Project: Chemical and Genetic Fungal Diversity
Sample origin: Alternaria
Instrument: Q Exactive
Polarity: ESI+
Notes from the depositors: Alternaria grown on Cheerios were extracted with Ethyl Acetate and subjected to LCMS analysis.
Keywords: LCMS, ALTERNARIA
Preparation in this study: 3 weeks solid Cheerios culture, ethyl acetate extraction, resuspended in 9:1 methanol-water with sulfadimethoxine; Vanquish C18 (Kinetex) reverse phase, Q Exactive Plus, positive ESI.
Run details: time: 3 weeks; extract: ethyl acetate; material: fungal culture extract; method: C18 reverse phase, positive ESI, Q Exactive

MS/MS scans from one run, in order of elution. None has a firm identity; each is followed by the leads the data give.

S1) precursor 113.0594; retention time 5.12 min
113.059 : 9999 [precursor]
96.081 : 659
79.054 : 266
70.065 : 365
70.037 : 166
70.029 : 250
69.070 : 217
69.033 : 6874 [C4H5O+ (C2H4O lost)]
68.049 : 229
67.054 : 192
53.002 : 165
Annotation: [M+H-H2O]+ of C6H10O3; best candidate, uncertain: (Hydroxyethyl)methacrylate, C=C(C)C(=O)OCCO.
Ranked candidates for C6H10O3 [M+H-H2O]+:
  (Hydroxyethyl)methacrylate, C=C(C)C(=O)OCCO, p=67%
  something else, p=33%

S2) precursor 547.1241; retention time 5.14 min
530.117 : 525
529.114 : 3071
511.101 : 237
501.122 : 471
487.102 : 287
486.127 : 1659
485.122 : 9999 [C28H21O8+ (CH2O3 lost)]
483.107 : 433 [C28H19O8+ (CH2O2 + H2O lost)]
470.099 : 711
467.072 : 315
457.130 : 307
455.115 : 623
442.105 : 272
420.070 : 359
360.049 : 278
273.074 : 271
272.067 : 821
271.059 : 1094 [C15H11O5+]
259.059 : 311
244.068 : 216
243.064 : 2163 [C14H11O4+]
198.112 : 475
Annotation: C29H23O11+; most likely C29H22O11 as [M+H]+. No structure assigned.

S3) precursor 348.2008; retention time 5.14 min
331.225 : 925
330.213 : 439
329.210 : 1161
313.215 : 640
221.116 : 621 [C13H17O3+ (C3H13NO4 lost)]
191.179 : 507 [C14H23+ (C2H7NO7 lost)]
189.163 : 938 [C14H21+ (C2H9NO7 lost)]
147.116 : 552 [C11H15+]
145.101 : 426 [C11H13+]
141.054 : 878 [C7H9O3+]
135.116 : 679 [C10H15+]
123.044 : 1009 [C7H7O2+]
121.101 : 746
119.085 : 497 [C9H11+]
113.059 : 9999 [C6H9O2+]
109.101 : 1949 [C8H13+]
107.085 : 607 [C8H11+]
95.085 : 725 [C7H11+]
95.049 : 788 [C6H7O+]
81.070 : 748 [C6H9+]
69.070 : 418 [C5H9+]
69.033 : 430 [C4H5O+]
Annotation: C16H30NO7+; most likely C16H26O7 as [M+NH4]+. No structure assigned. This scan alone may not settle the call.
Ranked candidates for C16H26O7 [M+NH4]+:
  Tetraethylene glycol dimethacrylate, C=C(C)C(=O)OCCOCCOCCOCCOC(=O)C(=C)C, p=37%
  something else, p=63%

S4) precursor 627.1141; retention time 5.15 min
573.083 : 1243 [C30H21O10S+ (3 H2O lost)]
545.088 : 1103 [C29H21O9S+ (CH6O4 lost)]
487.082 : 1277
305.065 : 1511 [C15H13O7+]
303.031 : 2690 [C15H11O5S+]
301.016 : 1606 [C15H9O5S+]
291.031 : 3672 [C14H11O5S+]
289.072 : 1079
275.036 : 3589 [C14H11O4S+]
273.074 : 8261 [C15H13O5+]
273.021 : 5610 [C14H9O4S+]
272.067 : 9999 [C15H12O5+•]
271.060 : 1647 [C15H11O5+]
263.056 : 3464
261.075 : 4150 [C14H13O5+]
247.041 : 5141 [C13H11O3S+]
244.071 : 1020
243.064 : 4699 [C14H11O4+]
235.060 : 1573 [C12H11O5+]
229.049 : 1016 [C13H9O4+]
219.065 : 2922 [C12H11O4+]
191.070 : 2363 [C11H11O3+]
Annotation: Tentative composition C30H27O13S+. Another ion of the same compound would help confirm this.

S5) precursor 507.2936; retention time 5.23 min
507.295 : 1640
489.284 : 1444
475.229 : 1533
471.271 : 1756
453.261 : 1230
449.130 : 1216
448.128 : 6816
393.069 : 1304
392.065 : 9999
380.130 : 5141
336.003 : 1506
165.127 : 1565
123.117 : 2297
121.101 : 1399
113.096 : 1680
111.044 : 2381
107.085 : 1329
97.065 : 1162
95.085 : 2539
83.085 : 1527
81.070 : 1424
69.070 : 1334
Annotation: Composition C28H43O8+; not identified further. Another ion of the same compound would help confirm this.

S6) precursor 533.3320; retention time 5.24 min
515.299 : 9467
457.258 : 4475
411.288 : 7250
353.269 : 9999 [C21H37O4+ (C6H12O6 lost)]
281.226 : 8368 [C21H29+]
269.189 : 6391 [C19H25O+]
261.221 : 9013 [C18H29O+]
251.179 : 4777 [C19H23+]
173.132 : 3618 [C13H17+]
159.116 : 3674 [C12H15+]
145.101 : 3806 [C11H13+]
135.117 : 4492 [C10H15+]
121.101 : 4953
113.059 : 8905 [C6H9O2+]
109.101 : 4585 [C8H13+]
107.085 : 3857 [C8H11+]
95.085 : 6977 [C7H11+]
95.049 : 4253 [C6H7O+]
93.070 : 3266 [C7H9+]
85.065 : 8637 [C5H9O+]
81.070 : 6835 [C6H9+]
67.054 : 6708 [C5H7+]
Annotation: C27H49O10+; most likely C27H48O10 as [M+H]+. No structure assigned. This scan alone may not settle the call.

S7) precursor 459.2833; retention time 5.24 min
441.259 : 4975
423.250 : 4302
414.226 : 5355 [C24H32NO5+ (C2H7N lost)]
405.240 : 1936
396.215 : 3720 [C24H30NO4+ (C2H9NO lost)]
383.220 : 2420 [C24H31O4+ (C2H8N2O lost)]
352.190 : 5253
324.195 : 9999 [C21H26NO2+ (C5H13NO3 lost)]
311.200 : 1551 [C21H27O2+ (C5H12N2O3 lost)]
296.200 : 1898 [C20H26NO+ (C6H13NO4 lost)]
282.184 : 5224 [C19H24NO+ (C7H15NO4 lost)]
281.153 : 4289 [C19H21O2+ (C7H18N2O3 lost)]
208.096 : 4865 [C11H14NO3+]
190.085 : 4322 [C11H12NO2+]
189.090 : 2730 [C12H13O2+]
164.070 : 3604 [C9H10NO2+]
162.054 : 2765 [C9H8NO2+]
161.132 : 3514 [C12H17+]
121.064 : 3716 [C8H9O+]
113.059 : 3430 [C6H9O2+]
105.070 : 1790 [C8H9+]
85.065 : 4026 [C5H9O+]
Annotation: Tentative composition C26H39N2O5+.

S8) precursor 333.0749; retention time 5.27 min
333.075 : 9999 [precursor]
315.195 : 569
306.083 : 276
305.080 : 2707 [C19H13O4+ (CO lost)]
297.184 : 348
293.057 : 1080
290.052 : 542
289.049 : 5268
288.052 : 799
270.042 : 776
263.070 : 411 [C17H11O3+ (C3H2O2 lost)]
221.116 : 256
193.158 : 279
175.148 : 996
141.054 : 302
135.116 : 461
133.101 : 267
123.044 : 594
119.085 : 579
95.085 : 288
95.049 : 280
85.065 : 296
Annotation: C20H13O5+; most likely C20H12O5 as [M+H]+. No structure assigned.
Ranked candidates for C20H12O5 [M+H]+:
  1,4,9-trihydroxy-1,2-dihydroperylene-3,10-dione, O=c1ccc2c3c(c4ccc(O)c5c(=O)ccc2c45)C(O)CC(O)=c13, p=11%
  something else, p=89%

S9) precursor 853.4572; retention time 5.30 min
448.127 : 771
439.227 : 1896
438.224 : 9999 [C24H33NNaO5+]
420.174 : 327
419.174 : 926 [C28H23N2O2+]
395.201 : 314
394.197 : 1819 [C22H29NNaO4+]
392.065 : 848
Annotation: Tentative composition C48H66N2NaO10+. Another ion of the same compound would help confirm this.

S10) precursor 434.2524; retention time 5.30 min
416.242 : 3857 [C24H34NO5+ (H2O lost)]
398.231 : 2157 [C24H32NO4+ (2 H2O lost)]
393.068 : 1053
392.065 : 1350
379.053 : 1433
378.050 : 9999
345.016 : 1267
297.184 : 1767 [C20H25O2+ (C4H11NO4 lost)]
279.173 : 1877
272.208 : 1443
271.205 : 9979 [C19H27O+ (C5H9NO5 lost)]
269.189 : 2009 [C19H25O+ (C5H11NO5 lost)]
253.194 : 2396 [C19H25+ (C5H11NO6 lost)]
251.179 : 2971 [C19H23+ (C5H13NO6 lost)]
213.163 : 3025 [C16H21+]
197.132 : 2184 [C15H17+]
157.101 : 1332 [C12H13+]
135.044 : 3364 [C8H7O2+]
120.065 : 7426 [C4H10NO3+]
102.055 : 3091 [C4H8NO2+]
81.070 : 1218 [C6H9+]
74.060 : 3076 [C3H8NO+]
Annotation: C24H36NO6+; most likely C24H35NO6 as [M+H]+. No structure assigned.

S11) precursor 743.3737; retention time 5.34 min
384.185 : 1299
383.182 : 9999 [C21H28NaO5+]
244.138 : 213
243.135 : 2345 [C14H20NaO2+]
163.036 : 1009 [C7H8NaO3+]
Annotation: Tentative composition C42H56NaO10+. Likely class: Naphthopyrans.

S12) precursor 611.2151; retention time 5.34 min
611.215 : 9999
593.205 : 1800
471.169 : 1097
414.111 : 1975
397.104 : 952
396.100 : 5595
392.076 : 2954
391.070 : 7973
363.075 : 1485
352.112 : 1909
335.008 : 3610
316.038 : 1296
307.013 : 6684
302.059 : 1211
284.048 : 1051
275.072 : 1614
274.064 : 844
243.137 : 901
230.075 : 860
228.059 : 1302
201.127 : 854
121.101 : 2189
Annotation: Mass differences fit H2O to 593.205. Formula candidates: C30H35N4O8S+ (97% of fragment height).

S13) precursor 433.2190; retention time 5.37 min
433.213 : 2727
401.192 : 2280 [C21H30NaO6+ (CH4O lost)]
392.065 : 9208
378.049 : 9999
345.015 : 2707
336.003 : 2912
271.205 : 2763 [C19H27O+ (C3H7NaO6 lost)]
233.153 : 2152 [C15H21O2+]
215.142 : 4951 [C15H19O+]
187.148 : 4084 [C14H19+]
173.132 : 2619 [C13H17+]
173.096 : 5380 [C12H13O+]
165.054 : 2898 [C9H9O3+]
145.101 : 2688 [C11H13+]
137.059 : 4074 [C8H9O2+]
133.101 : 6928 [C10H13+]
120.065 : 4643
119.085 : 3698 [C9H11+]
102.055 : 3091
95.085 : 2868 [C7H11+]
93.070 : 3369 [C7H9+]
74.060 : 2239
Annotation: Tentative composition C22H34NaO7+. This scan alone may not settle the call.

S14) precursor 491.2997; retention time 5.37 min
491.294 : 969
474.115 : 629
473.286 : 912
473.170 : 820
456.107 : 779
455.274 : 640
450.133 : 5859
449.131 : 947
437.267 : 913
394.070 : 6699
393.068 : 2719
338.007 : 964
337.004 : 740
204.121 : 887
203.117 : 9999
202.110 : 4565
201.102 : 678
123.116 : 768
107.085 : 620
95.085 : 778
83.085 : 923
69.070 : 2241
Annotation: Composition C28H43O7+; not identified further. This scan alone may not settle the call. Some main peaks are unassigned, so the spectrum may be mixed.

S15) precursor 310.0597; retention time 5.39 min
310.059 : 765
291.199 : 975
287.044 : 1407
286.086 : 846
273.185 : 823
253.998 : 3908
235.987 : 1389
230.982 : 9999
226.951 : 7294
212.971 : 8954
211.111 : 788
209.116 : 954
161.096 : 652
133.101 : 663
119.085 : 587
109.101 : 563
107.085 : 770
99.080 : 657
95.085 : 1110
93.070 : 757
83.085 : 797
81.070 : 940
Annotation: Likely inorganic or metal-containing ion.
